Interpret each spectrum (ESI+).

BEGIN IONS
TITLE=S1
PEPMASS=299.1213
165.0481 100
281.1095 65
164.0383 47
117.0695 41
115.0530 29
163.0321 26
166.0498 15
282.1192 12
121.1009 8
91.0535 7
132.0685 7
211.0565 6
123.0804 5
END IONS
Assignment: Tentatively Cc1ccc2nc(SCC(C)(O)c3ccccc3)[nH]c2c1 (C17H18N2OS, [M+H]+). Likely class: Benzimidazoles. It comes off at 3.9 min.
Candidates for C17H18N2OS [M+H]+, with the chance of each: Cc1ccc2nc(SCC(C)(O)c3ccccc3)[nH]c2c1: 0.64; something else: 0.36
Fragment ions: 91.0535 = C7H7+; 117.0695 = C9H9+ (loss of C8H10N2OS); 121.1009 = C9H13+ (loss of C8H6N2OS); 123.0804 = C8H11O+ (loss of C9H8N2S); 163.0321 = C8H7N2S+ (loss of C9H12O); 165.0481 = C8H9N2S+ (loss of C9H10O); 211.0565 = C14H11S+ (loss of C3H8N2O); 281.1095 = C17H17N2S+ (loss of H2O); 282.1192 = C17H18N2S+•

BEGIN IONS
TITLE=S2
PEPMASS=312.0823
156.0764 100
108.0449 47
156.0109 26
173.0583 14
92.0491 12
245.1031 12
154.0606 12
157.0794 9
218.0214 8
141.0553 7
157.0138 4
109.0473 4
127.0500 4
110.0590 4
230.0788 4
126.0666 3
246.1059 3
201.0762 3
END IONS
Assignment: Small ions: 156.0764 C6H10N3O2+, 154.0606 C6H8N3O2+, 141.0553 C7H9O3+, 108.0449 C6H6NO+, 92.0491 C6H6N+. It comes off at 4.1 min.

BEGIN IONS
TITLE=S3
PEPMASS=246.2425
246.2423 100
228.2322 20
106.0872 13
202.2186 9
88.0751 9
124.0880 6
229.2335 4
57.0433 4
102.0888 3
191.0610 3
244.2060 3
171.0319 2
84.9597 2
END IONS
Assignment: Ion formula C14H32NO2+; adduct and structure open. A better scan would help confirm this. It comes off at 4.6 min.
Fragment ions: 228.2322 = C14H30NO+ (loss of H2O); 246.2423 = C14H32NO2+ (precursor)

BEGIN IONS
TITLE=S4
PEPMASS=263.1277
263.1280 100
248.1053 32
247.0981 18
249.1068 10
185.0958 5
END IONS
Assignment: Best ion formula, uncertain: C15H19O4+. A better scan would help confirm this. It comes off at 5.2 min.
Fragment ions: 185.0958 = C13H13O+ (loss of C2H6O3); 247.0981 = C14H15O4+ (loss of CH4); 248.1053 = C14H16O4+•; 263.1280 = C15H19O4+ (precursor)

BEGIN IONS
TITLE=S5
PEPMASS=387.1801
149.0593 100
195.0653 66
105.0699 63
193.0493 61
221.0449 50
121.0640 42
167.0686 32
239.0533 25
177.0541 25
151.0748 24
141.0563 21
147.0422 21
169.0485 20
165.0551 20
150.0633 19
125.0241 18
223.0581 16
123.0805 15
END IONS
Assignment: Likely formula C22H26O6 ([M+H]+, ion C22H27O6+). It comes off at 5.3 min.
Candidates for C22H26O6 [M+H]+, with the chance of each: C=CCC1=CC2(OC)C(=C(OC)C1=O)OC(c1ccc(OC)c(OC)c1)C2C: 0.19; Eusiderin, C=CCc1cc(OC)c2c(c1)OC(c1cc(OC)c(OC)c(OC)c1)C(C)O2: 0.10; C=CCC12C=C(OC)C(=O)C(OC)=C1OC(c1ccc(OC)c(OC)c1)C2C: 0.07; C=CCOc1c(OC)cc(C(C)Cc2cc(OC)c3c(c2)OCO3)cc1OC: 0.07; something else: 0.57
Fragment ions: 105.0699 = C8H9+; 121.0640 = C8H9O+; 123.0805 = C8H11O+; 125.0241 = C6H5O3+; 149.0593 = C9H9O2+; 151.0748 = C9H11O2+; 165.0551 = C9H9O3+; 177.0541 = C10H9O3+; 193.0493 = C10H9O4+ (loss of C12H18O2); 195.0653 = C10H11O4+ (loss of C12H16O2); 221.0449 = C11H9O5+ (loss of C11H18O)

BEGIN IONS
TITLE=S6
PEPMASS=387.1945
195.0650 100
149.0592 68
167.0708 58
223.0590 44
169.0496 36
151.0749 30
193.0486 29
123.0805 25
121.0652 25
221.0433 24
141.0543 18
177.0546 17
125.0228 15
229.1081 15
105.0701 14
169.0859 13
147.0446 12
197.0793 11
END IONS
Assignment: Candidate ion formulas, none certain: C18H31N2O5S+ (score 0.16, explains 86%). Small ions: 105.0701 C8H9+. It comes off at 5.3 min.

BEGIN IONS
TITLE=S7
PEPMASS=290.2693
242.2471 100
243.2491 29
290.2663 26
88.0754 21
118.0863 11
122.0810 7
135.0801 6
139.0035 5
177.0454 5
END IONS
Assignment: Likely formula C16H35NO3 ([M+H]+, ion C16H36NO3+). Likely class: Organonitrogen compounds. It comes off at 5.3 min.
Candidates for C16H35NO3 [M+H]+, with the chance of each: N,N-bis(2-hydroxyethyl)dodecan-1-amine oxide, CCCCCCCCCCCC[N+]([O-])(CCO)CCO: 0.46; something else: 0.54
Fragment ions: 88.0754 = C4H10NO+; 118.0863 = C5H12NO2+ (loss of C11H24O); 122.0810 = C4H12NO3+ (loss of C12H24); 242.2471 = C15H32NO+ (loss of CH4O2); 290.2663 = C16H36NO3+ (precursor)

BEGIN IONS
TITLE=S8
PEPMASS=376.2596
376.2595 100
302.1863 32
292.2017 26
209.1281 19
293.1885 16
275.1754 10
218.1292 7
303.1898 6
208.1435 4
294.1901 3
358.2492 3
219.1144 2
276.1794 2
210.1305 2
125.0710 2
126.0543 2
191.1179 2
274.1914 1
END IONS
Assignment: [M+H]+ of C21H33N3O3, probably CC(C)(C)C(=O)Nc1cc(NC(=O)C(C)(C)C)cc(NC(=O)C(C)(C)C)c1. Likely class: Benzene and substituted derivatives. It comes off at 5.5 min.
Candidates for C21H33N3O3 [M+H]+, with the chance of each: CC(C)(C)C(=O)Nc1cc(NC(=O)C(C)(C)C)cc(NC(=O)C(C)(C)C)c1: 0.71; something else: 0.29
Fragment ions: 125.0710 = C6H9N2O+; 126.0543 = C6H8NO2+; 191.1179 = C11H15N2O+ (loss of C10H19NO2); 208.1435 = C11H18N3O+ (loss of C10H16O2); 209.1281 = C11H17N2O2+ (loss of C10H17NO); 218.1292 = C12H16N3O+ (loss of C9H18O2); 219.1144 = C12H15N2O2+ (loss of C9H19NO); 274.1914 = C16H24N3O+ (loss of C5H10O2); 275.1754 = C16H23N2O2+ (loss of C5H11NO); 292.2017 = C16H26N3O2+ (loss of C5H8O); 302.1863 = C17H24N3O2+ (loss of C4H10O); 358.2492 = C21H32N3O2+ (loss of H2O); 376.2595 = C21H34N3O3+ (precursor)

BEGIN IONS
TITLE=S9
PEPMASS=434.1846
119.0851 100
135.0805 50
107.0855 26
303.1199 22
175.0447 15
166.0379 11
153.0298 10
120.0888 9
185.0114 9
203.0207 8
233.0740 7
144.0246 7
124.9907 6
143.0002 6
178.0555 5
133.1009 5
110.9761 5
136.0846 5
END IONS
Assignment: Small ions: 133.1009 C10H13+, 119.0851 C9H11+, 107.0855 C8H11+. It comes off at 5.8 min.

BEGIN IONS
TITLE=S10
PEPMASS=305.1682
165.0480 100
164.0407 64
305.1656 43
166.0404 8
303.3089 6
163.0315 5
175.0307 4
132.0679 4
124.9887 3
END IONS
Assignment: Candidate ion formulas, none certain: C17H25N2OS+ (score 0.26, explains 73%). It comes off at 5.9 min.

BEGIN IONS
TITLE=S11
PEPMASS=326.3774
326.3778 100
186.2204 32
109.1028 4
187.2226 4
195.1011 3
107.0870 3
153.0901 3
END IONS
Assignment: Ion formula C22H48N+; adduct and structure open. A better scan would help confirm this. It comes off at 7.5 min.

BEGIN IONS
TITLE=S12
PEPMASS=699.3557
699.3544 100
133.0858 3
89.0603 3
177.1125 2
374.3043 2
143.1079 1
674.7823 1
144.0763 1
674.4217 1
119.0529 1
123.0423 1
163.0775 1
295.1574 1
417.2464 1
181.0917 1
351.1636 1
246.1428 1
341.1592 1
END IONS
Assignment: Best ion formula, uncertain: C33H56NaO14+. It comes off at 7.7 min.
Fragment ions: 89.0603 = C4H9O2+; 133.0858 = C6H13O3+; 143.1079 = C8H15O2+; 177.1125 = C8H17O4+; 699.3544 = C33H56NaO14+ (precursor)

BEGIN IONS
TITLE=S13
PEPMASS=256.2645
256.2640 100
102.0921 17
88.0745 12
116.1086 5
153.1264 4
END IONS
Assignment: Best ion formula, uncertain: C16H34NO+. A better scan would help confirm this. It comes off at 7.7 min.

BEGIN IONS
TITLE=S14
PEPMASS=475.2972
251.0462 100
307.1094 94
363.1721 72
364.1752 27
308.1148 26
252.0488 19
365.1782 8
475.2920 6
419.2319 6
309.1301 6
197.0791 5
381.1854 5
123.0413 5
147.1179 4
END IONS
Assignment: Likely formula C28H43O4P ([M+H]+, ion C28H44O4P+). Likely class: Organic phosphoric acids and derivatives. It comes off at 8.1 min.
Candidates for C28H43O4P [M+H]+, with the chance of each: bis(2,4-ditert-butylphenyl) hydrogen phosphate, CC(C)(C)c1ccc(OP(=O)(O)Oc2ccc(C(C)(C)C)cc2C(C)(C)C)c(C(C)(C)C)c1: 0.30; bis(2,6-ditert-butylphenyl) hydrogen phosphate, CC(C)(C)c1cccc(C(C)(C)C)c1OP(=O)(O)Oc1c(C(C)(C)C)cccc1C(C)(C)C: 0.07; CC(C)(C)CC(C)(C)c1ccc(OP(=O)(O)Oc2ccc(C(C)(C)CC(C)(C)C)cc2)cc1: 0.04; bis(3,5-ditert-butylphenyl) hydrogen phosphate, CC(C)(C)c1cc(OP(=O)(O)Oc2cc(C(C)(C)C)cc(C(C)(C)C)c2)cc(C(C)(C)C)c1: 0.03; something else: 0.56
Fragment ions: 147.1179 = C11H15+; 251.0462 = C12H12O4P+; 307.1094 = C16H20O4P+ (loss of C12H24); 363.1721 = C20H28O4P+ (loss of C8H16)

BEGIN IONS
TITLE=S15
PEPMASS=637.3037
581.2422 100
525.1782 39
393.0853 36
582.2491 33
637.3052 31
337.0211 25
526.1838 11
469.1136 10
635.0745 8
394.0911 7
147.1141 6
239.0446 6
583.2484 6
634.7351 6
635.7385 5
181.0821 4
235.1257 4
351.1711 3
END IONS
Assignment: Best ion formula, uncertain: C33H51O8P2+. It comes off at 8.1 min.
Candidates for C33H50O8P2 [M+H]+, with the chance of each: CC(C)(C)c1ccc(OP2(=O)OCC3(CO2)COP(=O)(Oc2ccc(C(C)(C)C)cc2C(C)(C)C)OC3)c(C(C)(C)C)c1: 0.47; something else: 0.53
Fragment ions: 239.0446 = C4H17O7P2+; 393.0853 = C15H23O8P2+; 525.1782 = C25H35O8P2+ (loss of C8H16); 581.2422 = C29H43O8P2+ (loss of C4H8); 582.2491 = C29H44O8P2+•; 637.3052 = C33H51O8P2+ (precursor)

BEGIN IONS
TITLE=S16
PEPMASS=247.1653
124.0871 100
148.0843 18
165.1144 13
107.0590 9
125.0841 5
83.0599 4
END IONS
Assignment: Best ion formula, uncertain: C12H19N6+. It comes off at 8.5 min.
Fragment ions: 124.0871 = C6H10N3+ (loss of C6H9N3); 165.1144 = C8H13N4+ (loss of C4H6N2)

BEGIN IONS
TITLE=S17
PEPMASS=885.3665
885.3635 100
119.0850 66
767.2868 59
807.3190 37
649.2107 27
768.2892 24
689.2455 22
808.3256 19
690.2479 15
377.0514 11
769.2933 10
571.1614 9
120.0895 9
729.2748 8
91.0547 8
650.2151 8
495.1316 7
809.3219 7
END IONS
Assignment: Tentatively CC(C)(c1ccccc1)c1ccc(OP2(=O)OCC3(CO2)COP(=O)(Oc2ccc(C(C)(C)c4ccccc4)cc2C(C)(C)c2ccccc2)OC3)c(C(C)(C)c2ccccc2)c1 (C53H58O8P2, [M+H]+). It comes off at 9.0 min.
Candidates for C53H58O8P2 [M+H]+, with the chance of each: CC(C)(c1ccccc1)c1ccc(OP2(=O)OCC3(CO2)COP(=O)(Oc2ccc(C(C)(C)c4ccccc4)cc2C(C)(C)c2ccccc2)OC3)c(C(C)(C)c2ccccc2)c1: 0.55; something else: 0.45
Fragment ions: 91.0547 = C7H7+; 119.0850 = C9H11+; 495.1316 = C23H29O8P2+; 729.2748 = C41H47O8P2+ (loss of C12H12); 807.3190 = C47H53O8P2+ (loss of C6H6); 808.3256 = C47H54O8P2+•; 885.3635 = C53H59O8P2+ (precursor)

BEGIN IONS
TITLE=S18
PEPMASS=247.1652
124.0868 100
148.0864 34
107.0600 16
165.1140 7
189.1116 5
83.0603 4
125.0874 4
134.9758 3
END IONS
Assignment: Best ion formula, uncertain: C12H19N6+. It comes off at 9.0 min.
Fragment ions: 83.0603 = C4H7N2+ (loss of C8H12N4); 107.0600 = C6H7N2+ (loss of C6H12N4); 124.0868 = C6H10N3+ (loss of C6H9N3); 148.0864 = C8H10N3+ (loss of C4H9N3); 165.1140 = C8H13N4+ (loss of C4H6N2)

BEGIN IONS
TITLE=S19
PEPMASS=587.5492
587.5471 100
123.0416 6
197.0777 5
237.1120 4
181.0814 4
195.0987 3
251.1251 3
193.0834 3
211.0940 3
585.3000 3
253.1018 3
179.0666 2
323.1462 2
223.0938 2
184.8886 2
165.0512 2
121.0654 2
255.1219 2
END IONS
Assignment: Ion formula C36H72N2NaO2+; adduct and structure open. This ion alone may not settle the call. It comes off at 9.2 min.

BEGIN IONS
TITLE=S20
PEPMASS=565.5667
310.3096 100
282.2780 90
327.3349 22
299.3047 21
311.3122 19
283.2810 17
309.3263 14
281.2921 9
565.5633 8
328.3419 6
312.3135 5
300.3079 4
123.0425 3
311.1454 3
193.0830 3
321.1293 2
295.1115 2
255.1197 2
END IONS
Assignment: [M+H]+ of C36H72N2O2; probably N-[2-(hexadecanoylamino)ethyl]octadecanamide, CCCCCCCCCCCCCCCCCC(=O)NCCNC(=O)CCCCCCCCCCCCCCC or a near isomer. Likely class: Fatty Acyls. A better scan would help confirm this. It comes off at 9.3 min.
Candidates for C36H72N2O2 [M+H]+, with the chance of each: N-[2-(hexadecanoylamino)ethyl]octadecanamide, CCCCCCCCCCCCCCCCCC(=O)NCCNC(=O)CCCCCCCCCCCCCCC: 0.73; something else: 0.27
Fragment ions: 282.2780 = C18H36NO+; 299.3047 = C18H39N2O+; 309.3263 = C20H41N2+; 310.3096 = C20H40NO+; 565.5633 = C36H73N2O2+ (precursor)

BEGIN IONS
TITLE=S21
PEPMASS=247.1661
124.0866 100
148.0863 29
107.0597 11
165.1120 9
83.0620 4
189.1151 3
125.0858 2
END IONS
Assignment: Best ion formula, uncertain: C12H19N6+. It comes off at 9.6 min.
Fragment ions: 107.0597 = C6H7N2+ (loss of C6H12N4); 124.0866 = C6H10N3+ (loss of C6H9N3); 148.0863 = C8H10N3+ (loss of C4H9N3)

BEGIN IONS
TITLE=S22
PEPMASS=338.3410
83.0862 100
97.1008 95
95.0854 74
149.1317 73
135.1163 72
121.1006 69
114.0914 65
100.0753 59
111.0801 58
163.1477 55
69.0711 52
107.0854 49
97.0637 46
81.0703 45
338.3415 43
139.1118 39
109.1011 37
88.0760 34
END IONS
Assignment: Likely formula C22H43NO ([M+H]+, ion C22H44NO+). Likely class: Fatty Acyls. It comes off at 9.7 min.
Fragment ions: 81.0703 = C6H9+; 83.0862 = C6H11+; 88.0760 = C4H10NO+; 95.0854 = C7H11+; 97.1008 = C7H13+; 100.0753 = C5H10NO+; 107.0854 = C8H11+; 109.1011 = C8H13+; 111.0801 = C7H11O+; 114.0914 = C6H12NO+; 121.1006 = C9H13+; 135.1163 = C10H15+; 139.1118 = C9H15O+ (loss of C13H29N); 149.1317 = C11H17+ (loss of C11H27NO); 163.1477 = C12H19+ (loss of C10H25NO); 338.3415 = C22H44NO+ (precursor)

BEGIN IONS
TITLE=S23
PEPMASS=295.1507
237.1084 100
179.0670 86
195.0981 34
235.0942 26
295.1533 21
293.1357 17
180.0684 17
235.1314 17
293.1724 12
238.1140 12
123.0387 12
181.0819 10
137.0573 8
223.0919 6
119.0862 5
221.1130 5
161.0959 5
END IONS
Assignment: Best ion formula, uncertain: C14H24NaO5+. It comes off at 9.8 min.
Candidates for C14H24O5 [M+Na]+, with the chance of each: 1,2-bis[(4S)-2,2-dimethyl-1,3-dioxolan-4-yl]but-3-en-2-ol, C=CC(O)(CC1COC(C)(C)O1)C1COC(C)(C)O1: 0.16; something else: 0.84
Fragment ions: 119.0862 = C9H11+ (loss of C5H13NaO5); 137.0573 = C6H10NaO2+ (loss of C8H14O3); 161.0959 = C11H13O+ (loss of C3H11NaO4); 179.0670 = C8H12NaO3+ (loss of C6H12O2); 195.0981 = C9H16NaO3+ (loss of C5H8O2); 235.0942 = C11H16NaO4+ (loss of C3H8O); 235.1314 = C12H20NaO3+ (loss of C2H4O2); 237.1084 = C11H18NaO4+ (loss of C3H6O); 295.1533 = C14H24NaO5+ (precursor)

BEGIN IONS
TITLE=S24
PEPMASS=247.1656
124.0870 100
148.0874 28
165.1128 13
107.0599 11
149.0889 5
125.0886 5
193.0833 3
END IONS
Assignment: Best ion formula, uncertain: C12H19N6+. It comes off at 10.1 min.
Fragment ions: 107.0599 = C6H7N2+ (loss of C6H12N4); 124.0870 = C6H10N3+ (loss of C6H9N3); 148.0874 = C8H10N3+ (loss of C4H9N3); 165.1128 = C8H13N4+ (loss of C4H6N2)

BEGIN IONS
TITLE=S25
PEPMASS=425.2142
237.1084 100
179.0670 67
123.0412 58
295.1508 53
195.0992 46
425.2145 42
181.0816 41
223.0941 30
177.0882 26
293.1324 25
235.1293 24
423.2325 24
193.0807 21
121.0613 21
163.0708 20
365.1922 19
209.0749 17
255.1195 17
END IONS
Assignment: Likely formula C20H34O8 ([M+Na]+, ion C20H34NaO8+). It comes off at 10.5 min.
Fragment ions: 177.0882 = C9H14NaO2+; 179.0670 = C8H12NaO3+; 195.0992 = C9H16NaO3+; 223.0941 = C10H16NaO4+; 235.1293 = C12H20NaO3+ (loss of C8H14O5); 255.1195 = C11H20NaO5+ (loss of C9H14O3); 295.1508 = C14H24NaO5+ (loss of C6H10O3); 365.1922 = C18H30NaO6+ (loss of C2H4O2); 425.2145 = C20H34NaO8+ (precursor)

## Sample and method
Sample origin: Ceratotherium simum simum
Instrument: maXis
Preparation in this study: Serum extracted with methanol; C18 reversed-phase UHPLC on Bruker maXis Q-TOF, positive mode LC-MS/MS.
Extract: methanol
Material: serum
Treatment: undigested
Project: SD Zoo - Rhino serum - 2020
Keywords: Rhino, serum metabolome
